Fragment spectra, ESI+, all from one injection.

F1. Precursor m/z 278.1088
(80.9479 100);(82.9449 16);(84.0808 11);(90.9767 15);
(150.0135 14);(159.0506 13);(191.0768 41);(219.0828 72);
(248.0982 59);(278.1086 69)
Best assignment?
Neutral losses: CH2O to 248.0982. Observed at 0.6 min.

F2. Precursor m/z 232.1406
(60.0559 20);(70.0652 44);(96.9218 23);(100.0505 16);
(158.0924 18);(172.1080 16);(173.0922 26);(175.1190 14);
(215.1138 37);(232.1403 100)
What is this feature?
[M+H]+ of C8H17N5O3; a weak lead is Gly-Arg, N=C(N)NCCCC(NC(=O)CN)C(=O)O or something close to it. Class: Carboxylic acids and derivatives. Observed at 0.6 min.
Possible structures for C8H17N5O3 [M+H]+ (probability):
- 0.63 Gly-Arg, N=C(N)NCCCC(NC(=O)CN)C(=O)O
- 0.03 Arginylglycine, N=C(N)NCCCC(N)C(=O)NCC(=O)O
- 0.34 not listed
Peak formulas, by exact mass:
- 70.0652: C4H8N+
- 100.0505: C3H6N3O+
- 158.0924: C6H12N3O2+ (loss of C2H6N2O)
- 172.1080: C7H14N3O2+ (loss of CH4N2O)
- 173.0922: C7H13N2O3+ (loss of CH5N3)
- 175.1190: C6H15N4O2+ (loss of C2H3NO)
- 215.1138: C8H15N4O3+ (loss of NH3)
- 232.1403: C8H18N5O3+ precursor

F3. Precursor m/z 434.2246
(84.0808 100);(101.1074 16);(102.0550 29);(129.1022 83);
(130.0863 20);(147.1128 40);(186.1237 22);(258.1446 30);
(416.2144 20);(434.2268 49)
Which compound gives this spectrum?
C17H32N5O8+; most likely C17H31N5O8 as [M+H]+. No structure assigned. Observed at 0.6 min.
Peak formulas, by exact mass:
- 84.0808: C5H10N+
- 101.1074: C5H13N2+
- 102.0550: C4H8NO2+
- 129.1022: C6H13N2O+
- 130.0863: C6H12NO2+
- 147.1128: C6H15N2O2+
- 186.1237: C8H16N3O2+
- 258.1446: C11H20N3O4+
- 416.2144: C17H30N5O7+ (loss of H2O)
- 434.2268: C17H32N5O8+ precursor

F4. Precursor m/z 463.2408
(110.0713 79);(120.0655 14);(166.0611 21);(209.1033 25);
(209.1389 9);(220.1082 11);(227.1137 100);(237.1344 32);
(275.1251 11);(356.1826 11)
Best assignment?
C20H31N8O5+; most likely C20H30N8O5 as [M+H]+. No structure assigned. Observed at 0.6 min.
Peak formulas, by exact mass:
- 110.0713: C5H8N3+
- 120.0655: C4H10NO3+
- 166.0611: C7H8N3O2+
- 209.1033: C9H13N4O2+
- 220.1082: C11H14N3O2+
- 227.1137: C9H15N4O3+
- 237.1344: C11H17N4O2+
- 275.1251: C12H15N6O2+
- 356.1826: C17H22N7O2+

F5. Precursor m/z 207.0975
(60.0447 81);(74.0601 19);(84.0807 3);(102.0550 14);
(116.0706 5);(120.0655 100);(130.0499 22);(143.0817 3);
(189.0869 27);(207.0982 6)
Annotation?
[M+H]+ of C7H14N2O5; probably Serinylthreonine, CC(O)C(NC(=O)C(N)CO)C(=O)O or a near isomer. Class: Carboxylic acids and derivatives. Observed at 0.6 min.
Possible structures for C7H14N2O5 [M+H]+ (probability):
- 0.71 Serinylthreonine, CC(O)C(NC(=O)C(N)CO)C(=O)O
- 0.29 not listed
Peak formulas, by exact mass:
- 60.0447: C2H6NO+
- 74.0601: C3H8NO+
- 102.0550: C4H8NO2+
- 116.0706: C5H10NO2+ (loss of C2H5NO3)
- 120.0655: C4H10NO3+ (loss of C3H5NO2)
- 130.0499: C5H8NO3+ (loss of C2H7NO2)
- 189.0869: C7H13N2O4+ (loss of H2O)
- 207.0982: C7H15N2O5+ precursor

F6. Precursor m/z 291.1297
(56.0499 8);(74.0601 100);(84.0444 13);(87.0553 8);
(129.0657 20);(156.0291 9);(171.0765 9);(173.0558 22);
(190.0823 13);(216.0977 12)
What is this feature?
[M+H]+ of C10H18N4O6; probably Thr-Asn-Gly, CC(O)C(N)C(=O)NC(CC(N)=O)C(=O)NCC(=O)O or a near isomer. Observed at 0.7 min.
Possible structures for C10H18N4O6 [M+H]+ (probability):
- 0.74 Thr-Asn-Gly, CC(O)C(N)C(=O)NC(CC(N)=O)C(=O)NCC(=O)O
- 0.26 not listed
Peak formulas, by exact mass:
- 56.0499: C3H6N+
- 74.0601: C3H8NO+
- 84.0444: C4H6NO+
- 87.0553: C3H7N2O+
- 129.0657: C5H9N2O2+
- 156.0291: C6H6NO4+
- 171.0765: C7H11N2O3+
- 173.0558: C6H9N2O4+
- 190.0823: C6H12N3O4+
- 216.0977: C8H14N3O4+ (loss of C2H5NO2)

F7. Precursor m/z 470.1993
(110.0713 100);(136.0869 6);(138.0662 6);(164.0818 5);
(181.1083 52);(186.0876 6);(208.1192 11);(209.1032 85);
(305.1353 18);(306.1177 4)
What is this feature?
C18H28N7O8+; most likely C18H27N7O8 as [M+H]+. No structure assigned. Class: Polypeptides. Observed at 0.7 min.
Peak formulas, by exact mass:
- 110.0713: C5H8N3+
- 136.0869: C7H10N3+
- 138.0662: C6H8N3O+
- 164.0818: C8H10N3O+
- 181.1083: C8H13N4O+
- 186.0876: C7H12N3O3+
- 208.1192: C9H14N5O+
- 209.1032: C9H13N4O2+
- 306.1177: C12H20NO8+

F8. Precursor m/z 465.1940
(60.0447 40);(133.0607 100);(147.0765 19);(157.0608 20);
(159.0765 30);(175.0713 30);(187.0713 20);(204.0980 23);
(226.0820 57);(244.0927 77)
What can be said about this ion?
Small ions: 159.0765 C6H11N2O3+, 157.0608 C6H9N2O3+, 147.0765 C5H11N2O3+, 60.0447 C2H6NO+. Observed at 0.7 min.

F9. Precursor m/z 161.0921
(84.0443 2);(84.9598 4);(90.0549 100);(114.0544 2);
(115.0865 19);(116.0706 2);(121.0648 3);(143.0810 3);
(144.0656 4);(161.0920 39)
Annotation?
[M+H]+ of C6H12N2O3; probably alanyl-L-alanine, CC(N)C(=O)NC(C)C(=O)O or a near isomer. Class: Carboxylic acids and derivatives. Observed at 0.7 min.
Possible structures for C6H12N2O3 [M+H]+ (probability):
- 0.74 alanyl-L-alanine, CC(N)C(=O)NC(C)C(=O)O
- 0.26 not listed
Peak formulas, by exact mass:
- 90.0549: C3H8NO2+ (loss of C3H5NO)
- 115.0865: C5H11N2O+ (loss of CH2O2)
- 161.0920: C6H13N2O3+ precursor

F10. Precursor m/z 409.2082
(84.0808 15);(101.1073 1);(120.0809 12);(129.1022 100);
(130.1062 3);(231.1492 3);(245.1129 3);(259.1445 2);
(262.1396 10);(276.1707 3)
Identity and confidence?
[M+H]+ of C19H28N4O6; a weak lead is Phe-Lys-Asp, NCCCCC(NC(=O)C(N)Cc1ccccc1)C(=O)NC(CC(=O)O)C(=O)O or something close to it. Class: Polypeptides. Observed at 0.8 min.
Possible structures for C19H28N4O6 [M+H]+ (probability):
- 0.41 Phe-Lys-Asp, NCCCCC(NC(=O)C(N)Cc1ccccc1)C(=O)NC(CC(=O)O)C(=O)O
- 0.59 not listed
Peak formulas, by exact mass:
- 84.0808: C5H10N+
- 120.0809: C8H10N+
- 129.1022: C6H13N2O+
- 262.1396: C10H20N3O5+

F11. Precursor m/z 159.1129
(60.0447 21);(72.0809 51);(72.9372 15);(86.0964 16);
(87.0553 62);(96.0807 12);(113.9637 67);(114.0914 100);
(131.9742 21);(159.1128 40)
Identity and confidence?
Tentative composition C7H15N2O2+. May be an in-source fragment. Observed at 0.8 min.
Peak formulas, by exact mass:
- 60.0447: C2H6NO+ (loss of C5H9NO)
- 72.0809: C4H10N+ (loss of C3H5NO2)
- 86.0964: C5H12N+ (loss of C2H3NO2)
- 87.0553: C3H7N2O+ (loss of C4H8O)
- 96.0807: C6H10N+ (loss of CH5NO2)
- 114.0914: C6H12NO+ (loss of CH3NO)
- 159.1128: C7H15N2O2+ precursor

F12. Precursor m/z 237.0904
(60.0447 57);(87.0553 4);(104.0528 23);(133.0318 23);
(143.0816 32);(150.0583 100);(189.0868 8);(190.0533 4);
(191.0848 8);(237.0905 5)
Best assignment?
[M+H]+ of C8H16N2O4S; a weak lead is Serylmethionine, CSCCC(NC(=O)C(N)CO)C(=O)O or something close to it. Class: Carboxylic acids and derivatives. Observed at 0.8 min.
Possible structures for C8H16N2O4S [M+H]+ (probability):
- 0.62 Serylmethionine, CSCCC(NC(=O)C(N)CO)C(=O)O
- 0.38 not listed
Peak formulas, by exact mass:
- 60.0447: C2H6NO+
- 87.0553: C3H7N2O+
- 104.0528: C4H10NS+
- 133.0318: C5H9O2S+
- 143.0816: C6H11N2O2+ (loss of C2H6O2S)
- 150.0583: C5H12NO2S+ (loss of C3H5NO2)
- 189.0868: C7H13N2O4+ (loss of CH4S)
- 190.0533: C7H12NO3S+ (loss of CH5NO)
- 191.0848: C7H15N2O2S+ (loss of CH2O2)
- 237.0905: C8H17N2O4S+ precursor

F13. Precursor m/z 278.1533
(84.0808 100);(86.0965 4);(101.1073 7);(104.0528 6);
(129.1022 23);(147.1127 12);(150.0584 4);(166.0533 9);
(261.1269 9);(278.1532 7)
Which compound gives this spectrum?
[M+H]+ of C11H23N3O3S; a weak lead is Lys-Met, CSCCC(NC(=O)C(N)CCCCN)C(=O)O or something close to it. Class: Carboxylic acids and derivatives. Observed at 0.9 min.
Possible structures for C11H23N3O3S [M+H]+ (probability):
- 0.53 Lys-Met, CSCCC(NC(=O)C(N)CCCCN)C(=O)O
- 0.05 methionyllysine, CSCCC(N)C(=O)NC(CCCCN)C(=O)O
- 0.42 not listed
Peak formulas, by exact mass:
- 84.0808: C5H10N+
- 86.0965: C5H12N+
- 101.1073: C5H13N2+
- 104.0528: C4H10NS+
- 129.1022: C6H13N2O+
- 147.1127: C6H15N2O2+
- 166.0533: C5H12NO3S+
- 261.1269: C11H21N2O3S+ (loss of NH3)
- 278.1532: C11H24N3O3S+ precursor

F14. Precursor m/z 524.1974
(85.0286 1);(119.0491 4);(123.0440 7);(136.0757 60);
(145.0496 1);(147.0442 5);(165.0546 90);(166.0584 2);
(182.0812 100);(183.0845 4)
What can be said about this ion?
Small ions: 136.0757 C8H10NO+, 123.0440 C7H7O2+. Commonly read as 136.0757 (tyrosine immonium), though other structures fit. Observed at 0.9 min.

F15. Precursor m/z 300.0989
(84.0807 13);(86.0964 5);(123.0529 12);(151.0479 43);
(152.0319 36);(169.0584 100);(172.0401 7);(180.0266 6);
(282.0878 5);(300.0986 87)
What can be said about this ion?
[M+Na]+ of C10H19N3O4S; probably H-Met-Gln-OH, CSCCC(N)C(=O)NC(CCC(N)=O)C(=O)O or a near isomer. Class: Carboxylic acids and derivatives. Observed at 1.0 min.
Possible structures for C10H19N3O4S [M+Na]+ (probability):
- 0.71 H-Met-Gln-OH, CSCCC(N)C(=O)NC(CCC(N)=O)C(=O)O
- 0.29 not listed
Peak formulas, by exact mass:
- 84.0807: C5H10N+
- 86.0964: C5H12N+
- 123.0529: C4H8N2NaO+
- 151.0479: C5H8N2NaO2+
- 152.0319: C5H7NNaO3+
- 169.0584: C5H10N2NaO3+
- 172.0401: C5H11NNaO2S+
- 180.0266: C6H7NNaO4+
- 282.0878: C10H17N3NaO3S+ (loss of H2O)
- 300.0986: C10H19N3NaO4S+ precursor

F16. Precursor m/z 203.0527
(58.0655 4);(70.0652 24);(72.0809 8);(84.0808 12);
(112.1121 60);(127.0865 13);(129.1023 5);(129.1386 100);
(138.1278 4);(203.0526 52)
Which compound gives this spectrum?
No confident match or formula. Observed at 1.1 min.

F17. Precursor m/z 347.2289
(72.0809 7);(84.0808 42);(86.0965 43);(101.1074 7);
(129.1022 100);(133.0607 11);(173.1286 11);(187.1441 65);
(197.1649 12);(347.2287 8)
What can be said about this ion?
[M+H]+ of C15H30N4O5; a weak lead is Leu-Lys-Ser, CC(C)CC(N)C(=O)NC(CCCCN)C(=O)NC(CO)C(=O)O or something close to it. Class: Polypeptides. Observed at 1.2 min.
Peak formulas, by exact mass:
- 72.0809: C4H10N+
- 84.0808: C5H10N+
- 86.0965: C5H12N+
- 101.1074: C5H13N2+
- 129.1022: C6H13N2O+
- 133.0607: C4H9N2O3+
- 173.1286: C8H17N2O2+
- 187.1441: C9H19N2O2+
- 197.1649: C11H21N2O+
- 347.2287: C15H31N4O5+ precursor

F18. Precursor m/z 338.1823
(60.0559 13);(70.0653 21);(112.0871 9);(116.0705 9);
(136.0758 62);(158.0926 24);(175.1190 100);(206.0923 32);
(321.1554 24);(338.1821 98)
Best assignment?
[M+H]+ of C15H23N5O4; probably Kyotorphin, N=C(N)NCCCC(NC(=O)C(N)Cc1ccc(O)cc1)C(=O)O or a near isomer. Class: Carboxylic acids and derivatives. Observed at 1.2 min.
Possible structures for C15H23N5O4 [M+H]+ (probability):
- 0.80 Kyotorphin, N=C(N)NCCCC(NC(=O)C(N)Cc1ccc(O)cc1)C(=O)O
- 0.20 not listed
Peak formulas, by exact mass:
- 70.0653: C4H8N+
- 112.0871: C5H10N3+
- 116.0705: C5H10NO2+
- 136.0758: C8H10NO+
- 158.0926: C6H12N3O2+
- 175.1190: C6H15N4O2+
- 206.0923: C10H12N3O2+
- 321.1554: C15H21N4O4+ (loss of NH3)
- 338.1821: C15H24N5O4+ precursor

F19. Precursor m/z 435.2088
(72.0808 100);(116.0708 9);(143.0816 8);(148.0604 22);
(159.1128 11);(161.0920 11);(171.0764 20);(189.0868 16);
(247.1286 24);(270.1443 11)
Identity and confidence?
Tentative composition C17H31N4O9+. Observed at 1.3 min.
Peak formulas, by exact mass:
- 72.0808: C4H10N+
- 116.0708: C5H10NO2+
- 143.0816: C6H11N2O2+
- 148.0604: C5H10NO4+
- 159.1128: C7H15N2O2+
- 161.0920: C6H13N2O3+
- 171.0764: C7H11N2O3+
- 189.0868: C7H13N2O4+
- 247.1286: C10H19N2O5+
- 270.1443: C12H20N3O4+

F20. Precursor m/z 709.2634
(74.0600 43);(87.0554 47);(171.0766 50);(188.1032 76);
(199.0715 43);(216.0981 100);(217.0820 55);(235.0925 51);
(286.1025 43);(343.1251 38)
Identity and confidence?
Small ions: 171.0766 C7H11N2O3+, 87.0554 C3H7N2O+, 74.0600 C3H8NO+. Observed at 1.3 min.

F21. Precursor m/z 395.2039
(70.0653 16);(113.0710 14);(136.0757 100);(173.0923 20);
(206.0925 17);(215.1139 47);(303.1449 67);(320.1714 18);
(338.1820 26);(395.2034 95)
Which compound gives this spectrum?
[M+H]+ of C17H26N6O5; a weak lead is Tyr-Arg-Gly, NC(N)=NCCCC(NC(=O)C(N)Cc1ccc(O)cc1)C(=O)NCC(=O)O or something close to it. Class: Polypeptides. Observed at 1.4 min.
Possible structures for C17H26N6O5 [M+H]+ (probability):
- 0.67 Tyr-Arg-Gly, NC(N)=NCCCC(NC(=O)C(N)Cc1ccc(O)cc1)C(=O)NCC(=O)O
- 0.33 not listed
Peak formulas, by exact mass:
- 70.0653: C4H8N+
- 113.0710: C5H9N2O+
- 136.0757: C8H10NO+
- 173.0923: C7H13N2O3+
- 206.0925: C10H12N3O2+
- 215.1139: C8H15N4O3+
- 303.1449: C15H19N4O3+ (loss of C2H8N2O2)
- 320.1714: C15H22N5O3+ (loss of C2H5NO2)
- 338.1820: C15H24N5O4+ (loss of C2H3NO)
- 395.2034: C17H27N6O5+ precursor

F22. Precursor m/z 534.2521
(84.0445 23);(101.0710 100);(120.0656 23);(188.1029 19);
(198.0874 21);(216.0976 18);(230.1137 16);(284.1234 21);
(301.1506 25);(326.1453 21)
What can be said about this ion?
Tentative composition C20H36N7O10+. Observed at 1.4 min.
Peak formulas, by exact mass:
- 84.0445: C4H6NO+
- 101.0710: C4H9N2O+
- 120.0656: C4H10NO3+
- 188.1029: C7H14N3O3+
- 198.0874: C8H12N3O3+
- 216.0976: C8H14N3O4+
- 230.1137: C9H16N3O4+
- 284.1234: C12H18N3O5+
- 301.1506: C12H21N4O5+

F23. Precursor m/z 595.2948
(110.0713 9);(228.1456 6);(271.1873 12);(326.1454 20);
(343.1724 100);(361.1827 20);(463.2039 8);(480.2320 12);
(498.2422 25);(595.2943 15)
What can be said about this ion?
Tentative composition C24H39N10O8+. Class: Polypeptides. Observed at 1.4 min.
Possible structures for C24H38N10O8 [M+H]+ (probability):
- 0.22 CC(NC(=O)C(N)CCCN=C(N)N)C(=O)NC(CC(=O)O)C(=O)NC(Cc1cnc[nH]1)C(=O)N1CCCC1C(=O)O
- 0.03 N=C(N)NCCCC(NC(=O)C(N)CCC(=O)O)C(=O)NCC(=O)NC(Cc1cnc[nH]1)C(=O)N1CCCC1C(=O)O (in silico)
- 0.75 not listed
Peak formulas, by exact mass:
- 110.0713: C5H8N3+
- 228.1456: C9H18N5O2+
- 271.1873: C11H23N6O2+
- 326.1454: C13H20N5O5+
- 343.1724: C13H23N6O5+
- 361.1827: C13H25N6O6+
- 463.2039: C19H27N8O6+
- 480.2320: C19H30N9O6+
- 498.2422: C19H32N9O7+ (loss of C5H7NO)
- 595.2943: C24H39N10O8+ precursor

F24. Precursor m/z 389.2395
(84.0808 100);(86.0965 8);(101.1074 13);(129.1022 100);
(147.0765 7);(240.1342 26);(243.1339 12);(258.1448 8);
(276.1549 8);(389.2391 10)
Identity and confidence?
C17H33N4O6+; most likely C17H32N4O6 as [M+H]+. No structure assigned. Observed at 1.4 min.
Possible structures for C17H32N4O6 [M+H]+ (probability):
- 0.08 Lys-Glu-Ile, CCC(C)C(NC(=O)C(CCC(=O)O)NC(=O)C(N)CCCCN)C(=O)O
- 0.08 Lys-Glu-Leu, CC(C)CC(NC(=O)C(CCC(=O)O)NC(=O)C(N)CCCCN)C(=O)O
- 0.84 not listed
Peak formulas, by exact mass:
- 84.0808: C5H10N+
- 86.0965: C5H12N+
- 101.1074: C5H13N2+
- 129.1022: C6H13N2O+
- 147.0765: C5H11N2O3+
- 240.1342: C11H18N3O3+
- 243.1339: C11H19N2O4+
- 258.1448: C11H20N3O4+
- 276.1549: C11H22N3O5+
- 389.2391: C17H33N4O6+ precursor

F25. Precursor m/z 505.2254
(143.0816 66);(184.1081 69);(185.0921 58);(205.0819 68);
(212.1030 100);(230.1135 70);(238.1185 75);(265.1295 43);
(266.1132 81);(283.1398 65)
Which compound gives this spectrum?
Ranked ion formulas (unconfirmed): C19H33N6O10+ (100% of fragment height). If right, neutral C19H32N6O10, [M+H]+. If C19H33N6O10+: peaks explained: 283.1398 C12H19N4O4+, 266.1132 C12H16N3O4+, 265.1295 C12H17N4O3+, 238.1185 C11H16N3O3+, 230.1135 C9H16N3O4+, 212.1030 C9H14N3O3+, 205.0819 C7H13N2O5+, 185.0921 C8H13N2O3+, 184.1081 C8H14N3O2+, 143.0816 C6H11N2O2+. Observed at 1.4 min.

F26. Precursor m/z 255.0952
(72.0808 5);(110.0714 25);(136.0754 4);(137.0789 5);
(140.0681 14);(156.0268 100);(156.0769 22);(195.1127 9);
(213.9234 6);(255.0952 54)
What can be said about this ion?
[M+Na]+ of C9H16N2O5; a weak lead is Aspartyl-Valine, CC(C)C(NC(=O)C(N)CC(=O)O)C(=O)O or something close to it. Class: Carboxylic acids and derivatives. Observed at 1.4 min.
Possible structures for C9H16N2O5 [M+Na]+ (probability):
- 0.66 Aspartyl-Valine, CC(C)C(NC(=O)C(N)CC(=O)O)C(=O)O
- 0.34 not listed
Peak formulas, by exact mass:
- 72.0808: C4H10N+
- 136.0754: C8H10NO+
- 140.0681: C5H11NNaO2+
- 156.0268: C4H7NNaO4+ (loss of C5H9NO)
- 255.0952: C9H16N2NaO5+ precursor

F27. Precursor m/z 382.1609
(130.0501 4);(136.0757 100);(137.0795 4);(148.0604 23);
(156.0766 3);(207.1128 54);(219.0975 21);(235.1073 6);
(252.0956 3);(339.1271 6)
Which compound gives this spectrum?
[M+H]+ of C17H23N3O7; a weak lead is Tyr-Ala-Glu, CC(NC(=O)C(N)Cc1ccc(O)cc1)C(=O)NC(CCC(=O)O)C(=O)O or something close to it. Observed at 1.4 min.
Possible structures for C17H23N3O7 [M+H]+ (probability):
- 0.54 Tyr-Ala-Glu, CC(NC(=O)C(N)Cc1ccc(O)cc1)C(=O)NC(CCC(=O)O)C(=O)O
- 0.46 not listed
Peak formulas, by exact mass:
- 136.0757: C8H10NO+
- 148.0604: C5H10NO4+
- 207.1128: C11H15N2O2+
- 219.0975: C8H15N2O5+
- 235.1073: C12H15N2O3+

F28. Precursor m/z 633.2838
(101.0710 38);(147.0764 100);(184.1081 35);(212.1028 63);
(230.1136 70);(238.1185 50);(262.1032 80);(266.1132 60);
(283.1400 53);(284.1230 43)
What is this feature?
Tentative composition C24H41N8O12+. Observed at 1.5 min.
Peak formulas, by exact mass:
- 101.0710: C4H9N2O+
- 147.0764: C5H11N2O3+
- 184.1081: C8H14N3O2+
- 212.1028: C9H14N3O3+
- 230.1136: C9H16N3O4+
- 238.1185: C11H16N3O3+
- 262.1032: C9H16N3O6+
- 266.1132: C12H16N3O4+
- 283.1400: C12H19N4O4+
- 284.1230: C10H16N6O4+•

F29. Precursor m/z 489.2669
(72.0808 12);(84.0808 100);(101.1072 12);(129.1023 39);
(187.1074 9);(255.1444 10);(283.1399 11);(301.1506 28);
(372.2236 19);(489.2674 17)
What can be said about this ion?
Tentative composition C20H37N6O8+. Observed at 1.5 min.
Peak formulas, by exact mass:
- 72.0808: C4H10N+
- 84.0808: C5H10N+
- 101.1072: C5H13N2+
- 129.1023: C6H13N2O+
- 187.1074: C8H15N2O3+
- 283.1399: C12H19N4O4+
- 301.1506: C12H21N4O5+
- 372.2236: C16H30N5O5+
- 489.2674: C20H37N6O8+ precursor

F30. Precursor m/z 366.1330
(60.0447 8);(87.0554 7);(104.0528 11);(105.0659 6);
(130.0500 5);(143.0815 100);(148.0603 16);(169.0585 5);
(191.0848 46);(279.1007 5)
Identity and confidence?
[M+H]+ of C13H23N3O7S; a weak lead is Ser-Met-Glu, CSCCC(NC(=O)C(N)CO)C(=O)NC(CCC(=O)O)C(=O)O or something close to it. Observed at 1.5 min.
Possible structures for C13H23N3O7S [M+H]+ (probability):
- 0.52 Ser-Met-Glu, CSCCC(NC(=O)C(N)CO)C(=O)NC(CCC(=O)O)C(=O)O
- 0.48 not listed
Peak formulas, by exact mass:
- 60.0447: C2H6NO+
- 87.0554: C3H7N2O+
- 104.0528: C4H10NS+
- 105.0659: C3H9N2O2+
- 130.0500: C5H8NO3+
- 143.0815: C6H11N2O2+
- 148.0603: C5H10NO4+
- 191.0848: C7H15N2O2S+
- 279.1007: C10H19N2O5S+ (loss of C3H5NO2)

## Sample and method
Source given for the study: Mammalia
MS platform: Q Exactive
Study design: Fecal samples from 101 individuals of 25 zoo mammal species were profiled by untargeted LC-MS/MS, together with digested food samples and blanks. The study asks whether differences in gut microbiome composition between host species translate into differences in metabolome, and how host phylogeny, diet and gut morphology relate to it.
Material: in vitro digested food
Method: LC-MS/MS, Q Exactive, DDA
Extract: 50% methanol
Data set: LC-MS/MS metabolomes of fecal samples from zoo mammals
